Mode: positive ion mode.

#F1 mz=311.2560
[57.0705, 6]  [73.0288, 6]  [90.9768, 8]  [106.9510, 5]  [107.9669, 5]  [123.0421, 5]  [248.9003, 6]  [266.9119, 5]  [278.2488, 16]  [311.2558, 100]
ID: Ion formula C17H36NaO3+; adduct and structure open. Another ion of the same compound would help confirm this. RT = 375 s

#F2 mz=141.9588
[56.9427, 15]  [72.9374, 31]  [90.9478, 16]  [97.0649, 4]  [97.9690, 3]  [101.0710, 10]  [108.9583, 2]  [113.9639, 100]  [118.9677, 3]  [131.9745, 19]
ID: Reads as inorganic or metal-containing ion. Confidence 0.80. RT = 377 s

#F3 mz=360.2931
[70.0655, 22] [C4H8N+]  [90.0373, 12] [C3H8NS+]  [101.0421, 15] [C5H9S+]  [105.0336, 42]  [116.0531, 15] [C5H10NS+]  [118.0687, 28] [C5H12NS+]  [136.0795, 53] [C5H14NOS+]  [163.0755, 100]  [312.2900, 23] [C19H38NO2+]  [342.2822, 24] [C20H40NOS+]
ID: Tentative composition C20H42NO2S+. Confidence 0.60. RT = 376 s

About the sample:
Sample origin: Homo sapiens
Instrument: Q Exactive
Study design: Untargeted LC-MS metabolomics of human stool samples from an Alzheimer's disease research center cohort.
Material: stool
Study: U19 Stanford ADRC Samples
Keywords: metabolomics, stool samples
